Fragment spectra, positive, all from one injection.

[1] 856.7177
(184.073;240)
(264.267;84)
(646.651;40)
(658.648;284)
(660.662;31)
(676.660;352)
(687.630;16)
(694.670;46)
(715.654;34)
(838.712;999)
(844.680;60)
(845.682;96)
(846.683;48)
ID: Tentatively the lipid HexCer 44:1;O3 (C50H97NO9, [M+H]+). Confidence 0.50. Retention 524 s.
Peaks: 838.712: C50H96NO8+ (H2O lost) | 694.670: C44H88NO4+ (C6H10O5 lost) | 676.660: C44H86NO3+ (C6H12O6 lost) | 658.648: C44H84NO2+ (C6H14O7 lost) | 264.267: C18H34N+ | 184.073: C9H12O4+•

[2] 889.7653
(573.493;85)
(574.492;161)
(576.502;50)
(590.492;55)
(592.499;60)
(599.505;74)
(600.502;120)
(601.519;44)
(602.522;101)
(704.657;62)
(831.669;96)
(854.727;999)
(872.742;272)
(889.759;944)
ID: Tentative composition C55H102NO7+. Retention 532 s.

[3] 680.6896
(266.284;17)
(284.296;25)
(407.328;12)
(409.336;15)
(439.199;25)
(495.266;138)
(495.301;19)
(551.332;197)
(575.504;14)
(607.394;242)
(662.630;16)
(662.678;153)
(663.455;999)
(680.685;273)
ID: The ion is C44H90NO3+. A better scan would help confirm this. Some main peaks are unassigned, so the spectrum may be mixed. Retention 538 s.

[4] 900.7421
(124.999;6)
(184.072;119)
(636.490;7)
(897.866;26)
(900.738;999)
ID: Probably PC 44:1, C52H102NO8P, as [M+H]+. Confidence 0.82. Retention 586 s.
Peaks: 900.738: C52H103NO8P+ precursor | 636.490: C34H71NO7P+ | 184.072: C5H15NO4P+ | 124.999: C2H6O4P+

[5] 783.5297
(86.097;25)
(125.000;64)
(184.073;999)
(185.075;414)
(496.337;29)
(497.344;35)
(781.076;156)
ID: Probably PC 34:6;O, C42H72NO9P, as [M+NH4]+. Confidence 0.73. Retention 383 s.
Peaks: 184.073: C5H15NO4P+ | 125.000: C2H6O4P+

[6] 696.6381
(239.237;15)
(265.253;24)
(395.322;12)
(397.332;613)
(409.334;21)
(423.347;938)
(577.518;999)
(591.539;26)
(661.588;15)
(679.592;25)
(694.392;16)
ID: Tentative composition C43H84NO5+. Retention 542 s.

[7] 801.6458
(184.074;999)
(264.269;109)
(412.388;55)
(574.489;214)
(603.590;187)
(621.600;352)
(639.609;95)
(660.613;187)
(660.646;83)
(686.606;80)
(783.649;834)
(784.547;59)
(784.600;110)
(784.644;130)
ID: Tentative composition C45H90N2O7P+. Confidence 0.64. Retention 542 s.
Peaks: 686.606: C44H80NO4+ (CH10NO3P lost) | 639.609: C44H79O2+ (CH11N2O5P lost) | 264.269: C18H34N+ | 184.074: C5H15NO4P+

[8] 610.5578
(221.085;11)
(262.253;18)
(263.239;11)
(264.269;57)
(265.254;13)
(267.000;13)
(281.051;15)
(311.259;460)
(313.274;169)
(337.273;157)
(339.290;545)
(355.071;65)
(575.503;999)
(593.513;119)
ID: Ranked ion formulas (unconfirmed): C41H72NO2+, score 0.43. Retention 452 s.

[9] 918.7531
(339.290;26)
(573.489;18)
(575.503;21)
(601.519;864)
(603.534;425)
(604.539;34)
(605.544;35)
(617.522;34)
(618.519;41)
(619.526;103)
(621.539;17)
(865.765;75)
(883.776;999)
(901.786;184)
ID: Tentative composition C59H100NO6+. The call may need more than this one scan. Confidence 0.64. Retention 567 s.
Peaks: 619.526: C39H71O5+ | 603.534: C39H71O4+ | 601.519: C39H69O4+

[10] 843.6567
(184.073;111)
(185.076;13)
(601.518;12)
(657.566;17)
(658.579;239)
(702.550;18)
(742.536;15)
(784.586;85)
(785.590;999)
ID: Tentative composition C47H92N2O8P+. Retention 394 s.
Peaks: 785.590: C44H84NO8P+• | 784.586: C44H83NO8P+ (C3H9N lost) | 184.073: C5H15NO4P+

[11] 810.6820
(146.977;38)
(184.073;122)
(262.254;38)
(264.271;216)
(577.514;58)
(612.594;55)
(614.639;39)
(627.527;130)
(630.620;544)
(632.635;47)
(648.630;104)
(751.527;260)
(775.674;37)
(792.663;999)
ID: The ion is C48H92NO8+. Retention 561 s.

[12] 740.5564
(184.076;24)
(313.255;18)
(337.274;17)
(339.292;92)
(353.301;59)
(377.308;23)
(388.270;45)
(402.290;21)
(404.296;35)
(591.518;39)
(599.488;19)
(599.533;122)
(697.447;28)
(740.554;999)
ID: Tentative composition C42H79NO7P+. Likely class: Glycerophospholipids. Confidence 0.76. Retention 433 s.
Peaks: 740.554: C42H79NO7P+ precursor | 404.296: C28H38NO+ | 377.308: C27H39N+• | 339.292: C24H37N+• | 337.274: C21H37O3+ | 184.076: C12H10NO+

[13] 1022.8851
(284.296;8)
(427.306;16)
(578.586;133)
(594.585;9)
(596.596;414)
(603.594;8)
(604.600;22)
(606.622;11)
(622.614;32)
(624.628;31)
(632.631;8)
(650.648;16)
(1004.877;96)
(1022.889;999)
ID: Probably HexCer 56:3;O3, C62H117NO9, as [M+H]+. The selected precursor is its M+2 isotope peak. Confidence 0.83. Retention 585 s.

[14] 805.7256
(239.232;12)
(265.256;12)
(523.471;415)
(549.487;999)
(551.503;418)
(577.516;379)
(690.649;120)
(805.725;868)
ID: Tentative composition C51H97O6+. Retention 621 s.
Peaks: 805.725: C51H97O6+ precursor | 577.516: C37H69O4+ | 551.503: C35H67O4+ | 549.487: C35H65O4+ | 523.471: C33H63O4+

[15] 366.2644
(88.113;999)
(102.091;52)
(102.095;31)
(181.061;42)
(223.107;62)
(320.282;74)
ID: Tentative composition C21H36NO4+. A better scan would help confirm this. Confidence 0.86. Retention 502 s.
Peaks: 102.091: C5H12NO+ | 88.113: C5H14N+

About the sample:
Organism or sample type: Mus musculus
Study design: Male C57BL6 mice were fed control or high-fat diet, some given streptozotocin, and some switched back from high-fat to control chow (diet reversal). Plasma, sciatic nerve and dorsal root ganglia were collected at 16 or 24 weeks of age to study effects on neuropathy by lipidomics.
Strain: C57BL/6
Treatment: high-fat diet plus streptozotocin
Time: 24 weeks of age
Material: sciatic nerve
Study: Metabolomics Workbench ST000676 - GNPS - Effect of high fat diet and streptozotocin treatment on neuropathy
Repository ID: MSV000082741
